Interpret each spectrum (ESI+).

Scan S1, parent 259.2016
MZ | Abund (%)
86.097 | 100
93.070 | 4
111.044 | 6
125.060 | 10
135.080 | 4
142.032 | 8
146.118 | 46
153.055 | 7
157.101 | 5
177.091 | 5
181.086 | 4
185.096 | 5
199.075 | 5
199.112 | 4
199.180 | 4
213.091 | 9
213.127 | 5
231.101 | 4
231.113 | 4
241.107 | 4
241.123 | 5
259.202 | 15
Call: Ion C13H27N2O3+, likely [M+H]+ of C13H26N2O3; structure open. (p = 0.88). Retention 210 s.
Chance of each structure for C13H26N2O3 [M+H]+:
- Leu-leu-ome, COC(=O)C(CC(C)C)NC(=O)C(N)CC(C)C 0.20
- CCC(C)C(NC(=O)C(N)CC(C)C)C(=O)OC (in silico) 0.10
- methyl 2-(3-isopentylureido)-3-methylpentanoate, CCC(C)C(NC(=O)NCCC(C)C)C(=O)OC 0.06
- other 0.64
Fragment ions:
- 86.097 C5H12N+
- 93.070 C7H9+
- 111.044 C6H7O2+
- 125.060 C7H9O2+
- 135.080 C9H11O+
- 146.118 C7H16NO2+
- 199.180 C11H23N2O+
- 259.202 C13H27N2O3+ precursor

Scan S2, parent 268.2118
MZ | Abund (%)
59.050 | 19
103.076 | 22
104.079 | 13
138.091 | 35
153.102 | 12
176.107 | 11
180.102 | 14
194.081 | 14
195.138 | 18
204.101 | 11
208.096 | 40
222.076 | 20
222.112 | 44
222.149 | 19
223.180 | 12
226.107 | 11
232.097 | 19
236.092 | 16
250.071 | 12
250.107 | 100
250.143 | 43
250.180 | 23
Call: Tentative composition C12H30NO5+. The call may need more than this one scan. Retention 212 s.

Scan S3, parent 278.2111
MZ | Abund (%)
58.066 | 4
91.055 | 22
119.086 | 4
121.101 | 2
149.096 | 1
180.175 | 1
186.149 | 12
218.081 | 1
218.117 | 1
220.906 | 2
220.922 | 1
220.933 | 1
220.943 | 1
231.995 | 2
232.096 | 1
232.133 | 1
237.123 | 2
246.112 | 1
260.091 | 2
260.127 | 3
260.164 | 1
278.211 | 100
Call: Ion C17H28NO2+, likely [M]+ of C17H28NO2; structure open. (p = 0.82). Retention 208 s.
Chance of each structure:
- C[N+](C)(CCCCCCCC(=O)O)Cc1ccccc1 as [M]+ (in silico) 0.18
- 10-(benzylamino)decanoic acid, O=C(O)CCCCCCCCCNCc1ccccc1 as [M+H]+ 0.04
- other 0.78
Fragment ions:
- 58.066 C3H8N+
- 91.055 C7H7+
- 119.086 C9H11+
- 121.101 C9H13+
- 149.096 C10H13O+
- 186.149 C10H20NO2+
- 278.211 C17H28NO2+ precursor

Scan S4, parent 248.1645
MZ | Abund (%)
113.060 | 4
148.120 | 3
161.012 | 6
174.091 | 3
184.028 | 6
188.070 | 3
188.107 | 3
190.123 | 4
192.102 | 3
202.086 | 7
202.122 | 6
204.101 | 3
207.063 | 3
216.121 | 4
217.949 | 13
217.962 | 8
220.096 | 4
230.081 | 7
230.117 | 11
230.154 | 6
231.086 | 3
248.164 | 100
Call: The ion is C15H22NO2+. Retention 211 s.

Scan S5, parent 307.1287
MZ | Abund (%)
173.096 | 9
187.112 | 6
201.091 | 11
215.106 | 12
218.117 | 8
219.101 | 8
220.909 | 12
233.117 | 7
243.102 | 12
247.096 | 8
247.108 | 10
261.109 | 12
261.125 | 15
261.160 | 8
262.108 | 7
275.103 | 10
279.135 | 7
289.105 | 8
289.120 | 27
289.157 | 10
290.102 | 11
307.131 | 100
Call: Losses from the precursor: NH3 to 290.102, CH4O to 275.103, CH2O2 to 261.125, C2H4O2 to 247.108. Formula: undetermined. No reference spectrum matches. Retention 210 s.

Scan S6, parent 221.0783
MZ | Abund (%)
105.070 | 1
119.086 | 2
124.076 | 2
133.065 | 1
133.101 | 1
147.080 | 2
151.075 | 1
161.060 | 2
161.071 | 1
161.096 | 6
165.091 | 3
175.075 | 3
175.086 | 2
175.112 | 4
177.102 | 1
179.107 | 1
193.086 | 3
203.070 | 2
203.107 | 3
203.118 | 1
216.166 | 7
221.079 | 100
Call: The ion is C10H14NaO4+. This ion alone may not settle the call. Retention 209 s.

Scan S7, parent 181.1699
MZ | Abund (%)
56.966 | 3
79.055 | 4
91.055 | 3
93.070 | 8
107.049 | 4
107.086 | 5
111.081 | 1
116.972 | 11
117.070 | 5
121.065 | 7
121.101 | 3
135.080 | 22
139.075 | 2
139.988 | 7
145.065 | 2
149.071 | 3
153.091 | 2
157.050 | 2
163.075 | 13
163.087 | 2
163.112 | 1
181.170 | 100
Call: By mass alone: 121.101 C9H13+, 107.086 C8H11+, 93.070 C7H9+, 79.055 C6H7+. Formula: undetermined. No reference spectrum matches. Retention 209 s.

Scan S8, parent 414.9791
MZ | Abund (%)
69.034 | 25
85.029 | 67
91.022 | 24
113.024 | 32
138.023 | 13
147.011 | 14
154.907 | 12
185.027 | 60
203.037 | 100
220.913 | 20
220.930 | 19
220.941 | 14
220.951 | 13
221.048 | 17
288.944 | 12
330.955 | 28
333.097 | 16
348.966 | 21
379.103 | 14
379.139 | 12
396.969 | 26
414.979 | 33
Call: Losses from the precursor: H2O to 396.969. By mass alone: 113.024 C5H5O3+, 85.029 C4H5O2+. Formula: undetermined. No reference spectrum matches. Retention 213 s.

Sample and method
Species named by the depositors: Synechococcus and Environmental
Instrument: Q-Exactive HF
Preparation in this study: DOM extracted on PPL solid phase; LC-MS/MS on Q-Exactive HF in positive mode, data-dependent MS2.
Method: Q-Exactive HF, positive mode, MS2
Title: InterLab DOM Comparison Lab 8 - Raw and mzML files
Keywords: InterLab DOM Samples
Accession: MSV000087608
